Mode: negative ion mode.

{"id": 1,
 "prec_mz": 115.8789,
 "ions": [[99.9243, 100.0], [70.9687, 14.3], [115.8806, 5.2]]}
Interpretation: Reads as inorganic or metal-containing ion. This scan alone may not settle the call. The spectrum may be mixed. RT 285 s. Energy setting: 21.5.

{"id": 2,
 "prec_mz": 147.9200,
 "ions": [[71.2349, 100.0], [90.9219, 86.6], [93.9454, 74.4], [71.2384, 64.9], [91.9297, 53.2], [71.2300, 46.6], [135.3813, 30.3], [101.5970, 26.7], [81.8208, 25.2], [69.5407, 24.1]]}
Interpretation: Reads as inorganic or metal-containing ion. RT 287 s. Energy setting: 21.5.

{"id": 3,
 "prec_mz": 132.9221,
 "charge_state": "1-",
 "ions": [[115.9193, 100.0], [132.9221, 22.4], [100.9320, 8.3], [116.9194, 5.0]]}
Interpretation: Reads as inorganic or metal-containing ion. This scan alone may not settle the call. RT 287 s. Energy setting: 21.5.

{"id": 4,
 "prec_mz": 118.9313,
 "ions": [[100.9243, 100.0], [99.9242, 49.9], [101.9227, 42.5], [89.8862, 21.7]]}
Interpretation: Reads as inorganic or metal-containing ion. The spectrum may be mixed. RT 287 s. Energy setting: 21.5.

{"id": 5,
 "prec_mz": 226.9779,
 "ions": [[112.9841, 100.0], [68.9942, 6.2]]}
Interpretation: Reads as inorganic or metal-containing ion. This scan alone may not settle the call. RT 289 s. Energy setting: 21.5.

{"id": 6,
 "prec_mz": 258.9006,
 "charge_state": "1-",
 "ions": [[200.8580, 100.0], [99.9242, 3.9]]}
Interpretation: Reads as inorganic or metal-containing ion. This scan alone may not settle the call. RT 290 s. Energy setting: 21.5.

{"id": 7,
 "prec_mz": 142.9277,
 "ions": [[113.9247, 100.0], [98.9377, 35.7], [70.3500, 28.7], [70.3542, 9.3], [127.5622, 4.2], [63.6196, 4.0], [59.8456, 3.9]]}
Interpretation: Reads as inorganic or metal-containing ion. This scan alone may not settle the call. RT 290 s. Energy setting: 21.5.

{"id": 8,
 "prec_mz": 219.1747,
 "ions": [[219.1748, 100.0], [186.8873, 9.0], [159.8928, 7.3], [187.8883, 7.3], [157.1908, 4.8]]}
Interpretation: Tentative composition C15H23O-. This scan alone may not settle the call. RT 290 s. Energy setting: 21.5.

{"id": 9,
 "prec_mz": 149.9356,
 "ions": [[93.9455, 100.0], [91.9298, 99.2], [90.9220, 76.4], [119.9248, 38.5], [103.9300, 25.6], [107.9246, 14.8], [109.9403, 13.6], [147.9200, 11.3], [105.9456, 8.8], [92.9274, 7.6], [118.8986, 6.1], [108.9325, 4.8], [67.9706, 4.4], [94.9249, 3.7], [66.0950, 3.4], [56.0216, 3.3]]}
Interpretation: Reads as inorganic or metal-containing ion. RT 291 s. Energy setting: 21.5.

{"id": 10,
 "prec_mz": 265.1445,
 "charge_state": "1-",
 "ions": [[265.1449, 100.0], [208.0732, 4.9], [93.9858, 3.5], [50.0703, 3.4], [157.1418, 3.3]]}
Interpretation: The ion is C15H21O4-. RT 292 s. Energy setting: 21.5.

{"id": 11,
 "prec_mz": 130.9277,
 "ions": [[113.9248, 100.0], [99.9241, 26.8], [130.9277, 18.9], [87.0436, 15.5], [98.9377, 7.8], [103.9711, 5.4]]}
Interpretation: Reads as inorganic or metal-containing ion. RT 292 s. Energy setting: 21.5.

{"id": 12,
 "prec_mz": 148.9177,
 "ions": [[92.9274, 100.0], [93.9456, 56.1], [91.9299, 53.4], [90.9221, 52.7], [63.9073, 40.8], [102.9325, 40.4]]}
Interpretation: Reads as inorganic or metal-containing ion. RT 293 s. Energy setting: 21.5.

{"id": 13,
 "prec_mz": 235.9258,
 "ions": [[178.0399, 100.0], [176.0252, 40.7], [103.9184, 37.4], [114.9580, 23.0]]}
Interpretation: Reads as inorganic or metal-containing ion. This scan alone may not settle the call. RT 293 s. Energy setting: 21.5.

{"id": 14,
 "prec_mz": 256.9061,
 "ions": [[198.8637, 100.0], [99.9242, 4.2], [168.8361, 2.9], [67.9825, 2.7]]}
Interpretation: Reads as inorganic or metal-containing ion. RT 294 s. Energy setting: 21.5.

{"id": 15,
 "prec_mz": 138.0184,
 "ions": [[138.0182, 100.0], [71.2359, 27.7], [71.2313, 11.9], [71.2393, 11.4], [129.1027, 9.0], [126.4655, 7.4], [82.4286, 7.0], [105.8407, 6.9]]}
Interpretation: Reads as inorganic or metal-containing ion. This scan alone may not settle the call. RT 296 s. Energy setting: 21.5.

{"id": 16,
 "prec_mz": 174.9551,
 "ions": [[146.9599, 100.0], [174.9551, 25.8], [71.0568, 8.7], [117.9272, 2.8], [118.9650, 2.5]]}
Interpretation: Reads as inorganic or metal-containing ion. RT 296 s. Energy setting: 21.5.

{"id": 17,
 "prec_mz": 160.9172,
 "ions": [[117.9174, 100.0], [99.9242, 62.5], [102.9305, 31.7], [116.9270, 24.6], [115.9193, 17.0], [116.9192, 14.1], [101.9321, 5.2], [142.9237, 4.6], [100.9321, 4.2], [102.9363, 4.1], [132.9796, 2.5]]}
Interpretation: Reads as inorganic or metal-containing ion. The spectrum may be mixed. RT 297 s. Energy setting: 21.5.

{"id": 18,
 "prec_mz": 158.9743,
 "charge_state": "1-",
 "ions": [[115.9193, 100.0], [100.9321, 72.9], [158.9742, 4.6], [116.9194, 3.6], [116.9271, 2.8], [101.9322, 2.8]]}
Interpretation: Reads as inorganic or metal-containing ion. RT 297 s. Energy setting: 21.5.

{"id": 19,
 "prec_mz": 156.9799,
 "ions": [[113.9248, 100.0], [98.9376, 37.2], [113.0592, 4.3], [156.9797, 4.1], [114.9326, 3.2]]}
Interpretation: Reads as inorganic or metal-containing ion. RT 297 s. Energy setting: 21.5.

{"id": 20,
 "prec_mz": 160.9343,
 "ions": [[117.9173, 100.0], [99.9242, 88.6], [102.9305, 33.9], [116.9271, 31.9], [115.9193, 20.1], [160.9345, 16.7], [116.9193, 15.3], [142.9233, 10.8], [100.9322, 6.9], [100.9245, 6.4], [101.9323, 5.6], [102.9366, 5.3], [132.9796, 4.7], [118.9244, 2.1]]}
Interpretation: Reads as inorganic or metal-containing ion. The spectrum may be mixed. RT 299 s. Energy setting: 21.5.

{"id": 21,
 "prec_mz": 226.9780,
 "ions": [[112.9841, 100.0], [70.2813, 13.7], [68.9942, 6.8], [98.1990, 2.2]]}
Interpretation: Reads as inorganic or metal-containing ion. This scan alone may not settle the call. RT 299 s. Energy setting: 21.5.

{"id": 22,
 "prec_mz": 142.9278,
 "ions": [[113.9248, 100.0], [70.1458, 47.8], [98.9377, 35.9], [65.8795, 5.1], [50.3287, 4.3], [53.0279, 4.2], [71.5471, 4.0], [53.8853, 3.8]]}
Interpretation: Reads as inorganic or metal-containing ion. This scan alone may not settle the call. RT 301 s. Energy setting: 21.5.

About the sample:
Sample origin: Solanum lycopersicum
Instrument: Thermo Q Exactive Plus Orbitrap
Preparation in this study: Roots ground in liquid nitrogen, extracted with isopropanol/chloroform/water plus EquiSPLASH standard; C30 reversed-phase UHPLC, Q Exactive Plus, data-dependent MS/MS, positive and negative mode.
Strain: Moneymaker
Extract: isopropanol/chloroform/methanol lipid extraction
Material: roots
Treatment: hypoxia (48 h waterlogging)
Method: C30 reversed phase, negative mode
Title: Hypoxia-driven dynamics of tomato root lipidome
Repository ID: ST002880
